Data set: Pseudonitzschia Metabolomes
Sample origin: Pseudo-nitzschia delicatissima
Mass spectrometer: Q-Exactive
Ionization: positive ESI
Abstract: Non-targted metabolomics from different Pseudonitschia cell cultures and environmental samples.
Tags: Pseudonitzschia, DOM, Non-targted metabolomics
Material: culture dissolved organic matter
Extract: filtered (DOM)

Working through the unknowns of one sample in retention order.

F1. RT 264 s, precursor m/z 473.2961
86.0963/4, 87.0441/7 <C4H7O2+>, 89.0599/100 <C4H9O2+>, 133.0862/64 <C6H13O3+>, 177.1128/9 <C8H17O4+>, 180.0658/4, 221.8075/4, 228.8944/5, 283.0145/4
Result: C21H45O11+; most likely C21H44O11 as [M+H]+. No structure assigned. (p = 0.81).
Ranked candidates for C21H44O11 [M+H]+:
  COCCOCCOCCOCCOCCOCCOCCOCCOCCOCCO, p=30%
  CC(O)COCCOCCOCCOCCOCCOCCOCCOCCOCCO, p=9%
  OCCCOCCOCCOCCOCCOCCOCCOCCOCCOCCO (in silico), p=6%
  none of these, p=55%

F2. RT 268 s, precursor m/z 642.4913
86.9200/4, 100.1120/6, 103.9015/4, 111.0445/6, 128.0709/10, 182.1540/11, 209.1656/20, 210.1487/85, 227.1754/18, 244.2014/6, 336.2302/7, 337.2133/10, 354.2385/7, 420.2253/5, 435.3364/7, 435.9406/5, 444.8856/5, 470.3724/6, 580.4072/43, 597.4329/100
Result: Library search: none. No confident formula. Precursor loses C2H7N to 597.4329. By mass alone: 128.0709 C6H10NO2+, 111.0445 C6H7O2+, 100.1120 C6H14N+.

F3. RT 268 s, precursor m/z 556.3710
83.0856/6 <C6H11+>, 100.0758/4, 100.1121/38 <C6H14N+>, 111.0439/7 <C6H7O2+>, 128.0707/15 <C6H10NO2+>, 140.0708/5 <C7H10NO2+>, 142.1228/62 <C8H16NO+>, 159.1492/8 <C8H19N2O+>, 182.1541/21 <C11H20NO+>, 209.1651/20 <C12H21N2O+>, 210.1491/100 <C12H20NO2+>, 226.1923/5 <C12H24N3O+>, 227.1755/15 <C12H23N2O2+>, 228.1596/16 <C12H22NO3+>, 244.2021/16 <C12H26N3O2+>, 268.2018/9 <C14H26N3O2+>, 269.1859/40 <C14H25N2O3+>, 336.2279/11 <C18H30N3O3+>, 337.2123/20 <C18H29N2O4+>, 354.2390/15 <C18H32N3O4+>, 368.2912/13 <C20H38N3O3+>, 385.3173/21 <C20H41N4O3+>, 453.3431/4, 470.3717/9, 494.3707/15 <C26H48N5O4+ (CH2O3 lost)>, 495.3541/39 <C26H47N4O5+ (CH3NO2 lost)>, 512.3810/71 <C26H50N5O5+ (CO2 lost)>, 556.3719/7 <precursor>
Result: C27H50N5O7+; most likely C27H49N5O7 as [M+H]+. No structure assigned. (p = 0.84)

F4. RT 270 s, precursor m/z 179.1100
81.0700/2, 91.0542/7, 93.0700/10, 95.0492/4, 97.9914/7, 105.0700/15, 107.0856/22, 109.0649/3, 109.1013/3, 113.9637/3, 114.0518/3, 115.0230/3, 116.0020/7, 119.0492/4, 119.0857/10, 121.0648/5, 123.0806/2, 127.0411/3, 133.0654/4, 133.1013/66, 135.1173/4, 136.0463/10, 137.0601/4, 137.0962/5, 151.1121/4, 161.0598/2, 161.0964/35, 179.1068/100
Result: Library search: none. No confident formula.

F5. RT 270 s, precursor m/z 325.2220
75.0443/19 <C3H7O2+>, 89.0598/100 <C4H9O2+>, 101.0598/6 <C5H9O2+>, 103.0755/30 <C5H11O2+>, 105.0701/5 <C8H9+>, 109.0649/6 <C7H9O+>, 117.0913/36 <C6H13O2+>, 133.0862/43 <C6H13O3+>, 147.1020/13 <C7H15O3+>, 151.0753/6 <C9H11O2+>, 151.0968/32 <C6H15O4+>, 161.0964/6 <C11H13O+>, 171.1177/9 <C13H15+>, 175.0760/6, 175.1120/9 <C12H15O+>, 189.1277/5, 191.1284/6 <C9H19O4+>, 201.0906/5, 215.1077/12, 219.1016/10, 233.1175/17, 243.1026/10, 243.1394/5, 261.1127/12, 279.1214/10, 289.1069/5, 307.1169/21, 325.2238/9 <precursor>
Result: C15H33O7+; most likely C15H32O7 as [M+H]+. No structure assigned. (p = 0.88)

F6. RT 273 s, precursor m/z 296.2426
80.0548/1, 89.0598/6 <C4H9O2+>, 99.0805/4, 101.0963/2, 115.0754/2, 117.0911/97 <C6H13O2+>, 133.0866/2, 135.1017/7 <C6H15O3+>, 175.1331/23, 193.1437/5 <C9H21O4+>, 233.1751/3, 251.1855/100 <C12H27O5+ (C2H7N lost)>
Result: Tentatively CCOCC(C)OCC(C)OCC(C)OCC(C)O (C14H30O5, [M+NH4]+). Class: Organooxygen compounds. (p = 0.62).
Ranked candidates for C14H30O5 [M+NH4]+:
  CCOCC(C)OCC(C)OCC(C)OCC(C)O, p=62%
  2-[2-[2-(2-ethoxypropoxy)propoxy]propoxy]propan-1-ol, CCOC(C)COC(C)COC(C)COC(C)CO, p=6%
  none of these, p=32%

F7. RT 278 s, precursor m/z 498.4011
100.1121/13, 128.0706/1, 139.0865/1, 182.1540/3, 209.1650/16, 210.1491/13 <C12H20NO2+>, 226.1916/6, 228.1600/2, 326.2797/3, 335.2436/1, 336.2280/6, 417.3241/1, 435.3333/25 <C23H47O7+ (C2H9NO lost)>, 453.3439/100 <C23H49O8+ (C2H7N lost)>
Result: Ion formula probably C25H56NO8+. The call may need more than this one scan. (p = 0.56).
Ranked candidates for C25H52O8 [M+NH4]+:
  CCCCCCCCCCCOCCOCCOCCOCCOCCOCCOCCO, p=35%
  none of these, p=65%

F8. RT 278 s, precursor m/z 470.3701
100.1122/12 <C6H14N+>, 140.0691/1, 182.1542/3, 209.1652/14 <C12H21N2O+>, 210.1490/12 <C12H20NO2+>, 226.1918/6 <C12H24N3O+>, 228.1584/1, 295.0941/3, 326.2811/3, 336.2278/6, 417.3236/1, 435.3327/24 <C24H43N4O3+ (H2O + NH3 lost)>, 435.3877/1, 453.3442/100 <C24H45N4O4+ (NH3 lost)>
Result: Tentatively O=C1CCCCC(=O)NCCCCCCNC(=O)CCCCC(=O)NCCCCCCN1 (C24H44N4O4, [M+NH4]+). Class: Lactams. (p = 0.68).
Ranked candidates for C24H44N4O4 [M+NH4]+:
  O=C1CCCCC(=O)NCCCCCCNC(=O)CCCCC(=O)NCCCCCCN1, p=68%
  none of these, p=32%

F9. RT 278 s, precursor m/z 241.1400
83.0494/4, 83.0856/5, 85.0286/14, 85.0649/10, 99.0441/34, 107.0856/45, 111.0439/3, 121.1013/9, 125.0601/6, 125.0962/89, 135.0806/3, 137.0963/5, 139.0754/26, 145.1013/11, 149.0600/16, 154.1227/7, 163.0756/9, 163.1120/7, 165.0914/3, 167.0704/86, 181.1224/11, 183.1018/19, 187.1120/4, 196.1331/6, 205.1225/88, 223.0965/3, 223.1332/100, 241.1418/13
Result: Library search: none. No confident formula. By mass alone: 85.0649 C5H9O+.

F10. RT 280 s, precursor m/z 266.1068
134.0461/3, 165.0230/2, 182.0496/100 <C6H8N5S+ (*Nc1nc(SC)nc2nc[nH]c12)>, 194.0494/3, 205.0543/2, 206.1540/2, 231.0700/8 <C11H11N4S+ (H2O + NH3 lost)>, 248.0965/14 <C11H14N5S+ (H2O lost)>, 266.1069/55 <precursor>
Result: Likely CSc1nc(NCC=C(C)CO)c2[nH]cnc2n1 (C11H15N5OS, [M+H]+). (p = 0.80).
Ranked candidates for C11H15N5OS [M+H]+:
  CSc1nc(NCC=C(C)CO)c2[nH]cnc2n1, p=80%
  none of these, p=20%

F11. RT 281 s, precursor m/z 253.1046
107.0468/100 <C5H8NaO+>, 177.0888/21 <C9H14NaO2+ (C2H4O3 lost)>, 193.0843/1, 195.0993/8 <C9H16NaO3+ (C2H2O2 lost)>, 207.1006/1, 207.1379/2, 235.1324/2, 253.1045/19 <precursor>
Result: Ion formula probably C11H18NaO5+. A better scan would help confirm this. (p = 0.83)

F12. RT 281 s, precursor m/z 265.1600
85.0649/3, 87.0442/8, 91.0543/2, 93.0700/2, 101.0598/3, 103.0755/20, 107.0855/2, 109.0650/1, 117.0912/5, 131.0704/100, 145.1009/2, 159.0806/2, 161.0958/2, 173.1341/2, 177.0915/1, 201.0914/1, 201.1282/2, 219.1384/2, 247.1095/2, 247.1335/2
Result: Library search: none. No confident formula. By mass alone: 131.0704 C6H11O3+, 103.0755 C5H11O2+, 87.0442 C4H7O2+.

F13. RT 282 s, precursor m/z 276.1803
83.0857/4, 85.0650/2, 87.0442/18 <C4H7O2+>, 88.0394/9 <C3H6NO2+>, 95.0488/2, 95.0856/4 <C7H11+>, 97.0649/17 <C6H9O+>, 104.0708/4 <C4H10NO2+>, 109.0649/2, 113.0961/7 <C7H13O+>, 114.0551/9 <C5H8NO2+>, 124.0757/5 <C7H10NO+>, 130.0500/7 <C5H8NO3+>, 141.0548/9 <C7H9O3+>, 142.0865/5 <C7H12NO2+>, 145.0861/1, 153.0914/1, 155.1068/23 <C9H15O2+>, 166.0862/2, 184.0970/5, 198.1129/5 <C10H16NO3+ (C3H10O2 lost)>, 199.0967/7 <C10H15O4+ (C3H11NO lost)>, 216.1235/100 <C10H18NO4+ (C3H8O lost)>, 234.1337/1, 258.1337/2
Result: Ion formula probably C13H26NO5+. A better scan would help confirm this. (p = 0.80)

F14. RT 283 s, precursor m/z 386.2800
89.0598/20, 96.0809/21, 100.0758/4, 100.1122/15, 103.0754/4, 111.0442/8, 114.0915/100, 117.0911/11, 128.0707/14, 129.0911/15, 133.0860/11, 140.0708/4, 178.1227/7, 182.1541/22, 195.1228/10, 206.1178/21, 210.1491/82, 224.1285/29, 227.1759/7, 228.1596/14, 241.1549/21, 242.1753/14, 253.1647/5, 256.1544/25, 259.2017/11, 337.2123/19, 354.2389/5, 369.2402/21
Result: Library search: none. No confident formula. By mass alone: 133.0860 C6H13O3+, 129.0911 C7H13O2+, 128.0707 C6H10NO2+, 117.0911 C6H13O2+, 114.0915 C6H12NO+, 111.0442 C6H7O2+, 100.1122 C6H14N+, 96.0809 C6H10N+, 89.0598 C4H9O2+.

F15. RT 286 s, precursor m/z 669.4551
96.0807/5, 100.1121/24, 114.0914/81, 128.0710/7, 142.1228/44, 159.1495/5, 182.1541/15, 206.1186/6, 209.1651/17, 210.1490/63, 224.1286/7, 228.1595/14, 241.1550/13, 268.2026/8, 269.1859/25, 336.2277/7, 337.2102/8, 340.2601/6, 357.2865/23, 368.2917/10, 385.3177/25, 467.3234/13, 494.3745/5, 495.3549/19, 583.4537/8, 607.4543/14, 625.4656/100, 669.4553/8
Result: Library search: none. Tentative formulas, best first: C33H61N6O8+ 0.35. Precursor loses CO2 to 625.4656. By mass alone: 159.1495 C8H19N2O+, 142.1228 C8H16NO+, 128.0710 C6H10NO2+, 114.0914 C6H12NO+, 100.1121 C6H14N+.

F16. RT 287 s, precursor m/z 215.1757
81.0700/2, 85.0649/7 <C5H9O+>, 88.1122/7 <C5H14N+>, 91.0543/1, 93.0697/1, 95.0492/6 <C6H7O+>, 95.0857/1, 100.0757/5 <C5H10NO+>, 107.0852/1, 109.0647/4, 109.1010/1, 111.0441/4, 119.0856/1, 123.0806/2, 127.0753/2, 128.0709/9 <C6H10NO2+ (C5H13N lost)>, 137.0596/4, 137.0963/1, 151.1115/2, 152.1431/2, 155.0705/11, 169.0869/1, 170.1541/69 <C10H20NO+ (CH3NO lost)>, 179.1068/3, 180.1382/1, 197.0809/1, 198.1490/100 <C11H20NO2+ (NH3 lost)>, 215.1760/4 <precursor>
Result: [M+H]+ of C11H22N2O2; a weak lead is N'-pentylhexanediamide, CCCCCNC(=O)CCCCC(N)=O or something close to it. (p = 0.51).
Ranked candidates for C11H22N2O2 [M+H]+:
  N'-pentylhexanediamide, CCCCCNC(=O)CCCCC(N)=O, p=22%
  N'-(3-methylbutyl)hexanediamide, CC(C)CCNC(=O)CCCCC(N)=O, p=3%
  none of these, p=75%

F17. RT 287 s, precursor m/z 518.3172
87.0443/5 <C4H7O2+>, 89.0598/56 <C4H9O2+>, 95.0490/5 <C6H7O+>, 99.0442/100 <C5H7O2+>, 113.0604/6 <C6H9O2+>, 113.0944/5, 117.0547/92 <C5H9O3+>, 133.0860/48 <C6H13O3+>, 157.0865/6 <C8H13O3+>, 161.0814/8 <C7H13O4+>, 483.2838/6
Result: C22H48NO12+; most likely C22H44O12 as [M+NH4]+. No structure assigned. A better scan would help confirm this. (p = 0.82)

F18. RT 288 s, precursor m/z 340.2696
87.0443/7 <C4H7O2+>, 89.0599/12 <C4H9O2+>, 99.0808/2, 101.0601/9 <C5H9O2+>, 101.0960/2, 102.0551/2, 103.0754/100 <C5H11O2+>, 107.0856/2, 111.0439/2, 115.0756/2, 117.0911/48 <C6H13O2+>, 133.0856/6 <C6H13O3+>, 140.0684/10, 161.1175/37 <C8H17O3+>, 173.0818/2, 175.1329/14 <C9H19O3+>, 179.1279/14 <C8H19O4+>, 219.1594/14, 237.1708/7 <C11H25O5+>, 295.2111/89 <C14H31O6+ (C2H7N lost)>, 299.1267/2, 305.1046/2, 305.1383/3, 308.1149/2, 322.0960/2, 322.1308/9, 322.1660/2, 322.2010/6
Result: Ion formula probably C16H38NO6+. (p = 0.53)

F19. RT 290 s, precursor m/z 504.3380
87.0442/7 <C4H7O2+>, 89.0598/100 <C4H9O2+>, 101.0598/1, 103.0754/4, 107.0704/3, 117.0911/2, 131.0704/3, 133.0860/74 <C6H13O3+>, 147.1021/2, 175.0968/2, 177.1123/22 <C8H17O4+>, 221.1385/3, 239.1495/2, 283.1749/4, 327.2021/3, 371.2281/20 <C16H35O9+>, 429.2697/5 <C19H41O10+ (C3H9NO lost)>, 447.3477/3, 487.3130/5 <C22H47O11+ (NH3 lost)>
Result: [M+NH4]+ of C22H46O11; a weak lead is OCCOCCOCCOCCOCCCCOCCOCCOCCOCCOCCO or something close to it. (p = 0.52).
Ranked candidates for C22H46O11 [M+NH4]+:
  CCOCCOCCOCCOCCOCCOCCOCCOCCOCCOCCO, p=30%
  OCCOCCOCCOCCOCCCCOCCOCCOCCOCCOCCO, p=3%
  none of these, p=67%
